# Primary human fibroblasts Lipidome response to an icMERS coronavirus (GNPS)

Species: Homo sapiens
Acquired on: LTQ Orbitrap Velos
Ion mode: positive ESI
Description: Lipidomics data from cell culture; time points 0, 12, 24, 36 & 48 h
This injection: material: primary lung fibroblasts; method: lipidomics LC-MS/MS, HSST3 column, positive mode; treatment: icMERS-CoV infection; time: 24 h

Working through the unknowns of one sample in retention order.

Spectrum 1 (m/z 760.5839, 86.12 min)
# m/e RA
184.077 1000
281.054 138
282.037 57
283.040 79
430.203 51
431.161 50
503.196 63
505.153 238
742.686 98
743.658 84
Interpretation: Composition C42H83NO8P+; not identified further.

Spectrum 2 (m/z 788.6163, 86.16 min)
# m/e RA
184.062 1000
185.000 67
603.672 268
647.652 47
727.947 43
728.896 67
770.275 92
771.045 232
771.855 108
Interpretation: Tentative composition C44H87NO8P+.

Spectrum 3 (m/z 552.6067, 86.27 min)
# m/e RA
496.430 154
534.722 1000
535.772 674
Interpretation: Tentative composition C37H78NO+.

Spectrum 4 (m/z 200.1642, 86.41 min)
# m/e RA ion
98.096 113 C6H12N+
116.107 796 C6H14NO+
139.123 351
140.106 105 C8H14NO+
140.126 194
158.117 1000 C8H16NO2+
200.164 373 C11H22NO2+ precursor
Interpretation: C11H22NO2+; most likely C11H21NO2 as [M+H]+. No structure assigned. (p = 0.74)

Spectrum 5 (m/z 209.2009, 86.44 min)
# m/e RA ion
100.112 129 C6H14N+
110.096 6 C7H12N+
139.123 34 C8H15N2+
152.143 7 C10H18N+
153.138 17 C9H17N2+
166.159 8 C11H20N+
182.190 70 C12H24N+
209.200 1000 C13H25N2+ precursor
Interpretation: C13H25N2+; most likely C13H24N2 as [M+H]+. No structure assigned. (p = 0.82)

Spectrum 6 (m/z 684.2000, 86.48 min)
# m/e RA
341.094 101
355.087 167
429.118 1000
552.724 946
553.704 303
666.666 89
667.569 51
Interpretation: Reads as siloxane background ion. This scan alone may not settle the call. (p = 0.93)

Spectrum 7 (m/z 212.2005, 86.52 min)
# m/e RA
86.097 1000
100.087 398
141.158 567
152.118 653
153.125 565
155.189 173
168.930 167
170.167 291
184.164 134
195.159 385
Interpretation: C13H26NO+; most likely C13H25NO as [M+H]+. No structure assigned. Much of the strong signal is not assigned to this ion.

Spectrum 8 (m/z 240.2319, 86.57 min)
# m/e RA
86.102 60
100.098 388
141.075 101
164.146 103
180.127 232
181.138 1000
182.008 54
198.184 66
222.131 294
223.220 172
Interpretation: Tentative composition C15H30NO+. This scan alone may not settle the call. Much of the strong signal is not assigned to this ion.

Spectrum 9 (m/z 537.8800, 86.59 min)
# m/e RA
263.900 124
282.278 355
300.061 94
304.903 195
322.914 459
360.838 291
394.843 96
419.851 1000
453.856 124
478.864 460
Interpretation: Reads as inorganic or metal-containing ion. (p = 0.80)

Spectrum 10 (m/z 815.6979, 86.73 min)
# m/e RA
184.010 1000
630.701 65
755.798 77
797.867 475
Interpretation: Tentative composition C47H96N2O6P+.

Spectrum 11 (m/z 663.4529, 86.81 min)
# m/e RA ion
439.202 118 C26H32O4P+
495.264 1000 C30H40O4P+
551.327 738 C34H48O4P+
607.389 229 C38H56O4P+
Interpretation: [M+H]+ of C42H63O4P; probably Tris(2,4-di-tert-butylphenyl)phosphate, CC(C)(C)c1ccc(OP(=O)(Oc2ccc(C(C)(C)C)cc2C(C)(C)C)Oc2ccc(C(C)(C)C)cc2C(C)(C)C)c(C(C)(C)C)c1 or a near isomer. Likely class: Organic phosphoric acids and derivatives. (p = 0.75).
Chance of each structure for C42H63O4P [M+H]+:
  Tris(2,4-di-tert-butylphenyl)phosphate, CC(C)(C)c1ccc(OP(=O)(Oc2ccc(C(C)(C)C)cc2C(C)(C)C)Oc2ccc(C(C)(C)C)cc2C(C)(C)C)c(C(C)(C)C)c1, p=0.49
  tris(3,5-ditert-butylphenyl) phosphate, CC(C)(C)c1cc(OP(=O)(Oc2cc(C(C)(C)C)cc(C(C)(C)C)c2)Oc2cc(C(C)(C)C)cc(C(C)(C)C)c2)cc(C(C)(C)C)c1, p=0.04
  not listed, p=0.47

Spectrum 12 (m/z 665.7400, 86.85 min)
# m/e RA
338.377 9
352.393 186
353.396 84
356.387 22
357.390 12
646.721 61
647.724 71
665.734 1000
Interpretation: Reads as inorganic or metal-containing ion. This scan alone may not settle the call. (p = 0.78)

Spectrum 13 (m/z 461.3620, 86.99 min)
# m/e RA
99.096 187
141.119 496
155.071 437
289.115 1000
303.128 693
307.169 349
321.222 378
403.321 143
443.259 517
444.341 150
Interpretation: Tentative composition C29H49O4+. This scan alone may not settle the call. Much of the strong signal is not assigned to this ion.

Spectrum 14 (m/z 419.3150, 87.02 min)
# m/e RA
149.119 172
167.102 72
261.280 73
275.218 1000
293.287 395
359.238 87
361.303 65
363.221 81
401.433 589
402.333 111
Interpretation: Tentative composition C26H43O4+. This scan alone may not settle the call. Much of the strong signal is not assigned to this ion.

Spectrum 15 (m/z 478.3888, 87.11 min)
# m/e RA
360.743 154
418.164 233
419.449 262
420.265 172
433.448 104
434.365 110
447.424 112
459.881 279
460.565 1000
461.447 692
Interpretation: Tentative composition C29H52NO4+. Much of the strong signal is not assigned to this ion.

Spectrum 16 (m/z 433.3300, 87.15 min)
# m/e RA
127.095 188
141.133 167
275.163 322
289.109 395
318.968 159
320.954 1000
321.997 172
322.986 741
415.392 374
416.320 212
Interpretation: Tentative composition C27H45O4+. Much of the strong signal is not assigned to this ion.

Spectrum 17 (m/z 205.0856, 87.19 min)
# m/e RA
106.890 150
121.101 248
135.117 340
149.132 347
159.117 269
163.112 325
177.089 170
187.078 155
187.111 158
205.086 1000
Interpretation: Tentative composition C12H13O3+. This spectrum alone may not be enough to confirm it.

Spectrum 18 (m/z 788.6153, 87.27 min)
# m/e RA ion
184.037 1000 C4H11NO5P+
184.793 77
603.610 376 C41H79O2+
703.641 52
728.656 93
729.692 55
745.693 55
769.943 60
770.816 276
771.805 117
Interpretation: A weak lead: PC 36:1, C44H86NO8P, [M+H]+. (p = 0.59)

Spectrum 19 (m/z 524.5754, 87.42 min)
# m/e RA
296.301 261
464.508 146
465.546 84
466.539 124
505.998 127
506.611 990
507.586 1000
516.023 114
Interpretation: Tentative composition C35H74NO+. This scan alone may not settle the call.

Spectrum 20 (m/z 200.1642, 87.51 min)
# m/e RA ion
98.096 138 C6H12N+
116.107 832 C6H14NO+
139.123 348
140.106 83 C8H14NO+
140.126 226
158.117 1000 C8H16NO2+
200.164 387 C11H22NO2+ precursor
Interpretation: C11H22NO2+; most likely C11H21NO2 as [M+H]+. No structure assigned. (p = 0.74)

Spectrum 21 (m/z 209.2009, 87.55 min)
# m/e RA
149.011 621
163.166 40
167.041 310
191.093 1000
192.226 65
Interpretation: Composition C13H25N2+; not identified further. This scan alone may not settle the call. Much of the strong signal is not assigned to this ion.

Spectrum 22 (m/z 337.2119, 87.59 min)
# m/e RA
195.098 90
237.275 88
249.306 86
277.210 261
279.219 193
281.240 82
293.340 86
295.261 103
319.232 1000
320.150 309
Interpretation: Tentative composition C18H29N2O4+. This scan alone may not settle the call. Much of the strong signal is not assigned to this ion.

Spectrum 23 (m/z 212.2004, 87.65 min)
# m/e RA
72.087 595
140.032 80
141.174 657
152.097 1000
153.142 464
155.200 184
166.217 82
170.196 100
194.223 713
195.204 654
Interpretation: Tentative composition C13H26NO+. Much of the strong signal is not assigned to this ion.

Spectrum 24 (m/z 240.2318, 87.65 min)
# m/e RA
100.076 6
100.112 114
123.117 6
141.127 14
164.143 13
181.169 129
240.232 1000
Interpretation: Tentative composition C15H30NO+.

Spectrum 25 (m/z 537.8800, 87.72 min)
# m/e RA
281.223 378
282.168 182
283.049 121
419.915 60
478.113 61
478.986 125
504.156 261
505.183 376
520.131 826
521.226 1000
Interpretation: Reads as inorganic or metal-containing ion. This scan alone may not settle the call. (p = 0.78)

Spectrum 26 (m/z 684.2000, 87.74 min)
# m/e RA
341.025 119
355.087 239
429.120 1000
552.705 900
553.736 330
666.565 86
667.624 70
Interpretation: Reads as siloxane background ion. This scan alone may not settle the call. (p = 0.93)

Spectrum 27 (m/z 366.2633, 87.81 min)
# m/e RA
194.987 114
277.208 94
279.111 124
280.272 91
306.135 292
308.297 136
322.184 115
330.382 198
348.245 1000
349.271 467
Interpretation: Tentative composition C21H36NO4+. Much of the strong signal is not assigned to this ion.

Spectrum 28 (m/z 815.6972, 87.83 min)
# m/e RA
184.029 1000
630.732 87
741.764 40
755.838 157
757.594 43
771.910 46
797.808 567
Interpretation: A weak lead: SM 42:1;O2, C47H95N2O6P, [M+H]+. (p = 0.56)

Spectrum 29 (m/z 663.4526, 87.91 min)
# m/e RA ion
439.202 113 C26H32O4P+
495.264 1000 C30H40O4P+
551.327 737 C34H48O4P+
607.389 220 C38H56O4P+
Interpretation: [M+H]+ of C42H63O4P; probably Tris(2,4-di-tert-butylphenyl)phosphate, CC(C)(C)c1ccc(OP(=O)(Oc2ccc(C(C)(C)C)cc2C(C)(C)C)Oc2ccc(C(C)(C)C)cc2C(C)(C)C)c(C(C)(C)C)c1 or a near isomer. Likely class: Organic phosphoric acids and derivatives. (p = 0.75).
Chance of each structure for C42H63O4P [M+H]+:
  Tris(2,4-di-tert-butylphenyl)phosphate, CC(C)(C)c1ccc(OP(=O)(Oc2ccc(C(C)(C)C)cc2C(C)(C)C)Oc2ccc(C(C)(C)C)cc2C(C)(C)C)c(C(C)(C)C)c1, p=0.49
  tris(3,5-ditert-butylphenyl) phosphate, CC(C)(C)c1cc(OP(=O)(Oc2cc(C(C)(C)C)cc(C(C)(C)C)c2)Oc2cc(C(C)(C)C)cc(C(C)(C)C)c2)cc(C(C)(C)C)c1, p=0.04
  not listed, p=0.47

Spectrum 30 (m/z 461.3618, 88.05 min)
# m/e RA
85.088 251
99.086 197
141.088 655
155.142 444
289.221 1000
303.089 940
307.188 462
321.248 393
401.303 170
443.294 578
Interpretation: Tentative composition C29H49O4+. This scan alone may not settle the call. Much of the strong signal is not assigned to this ion.
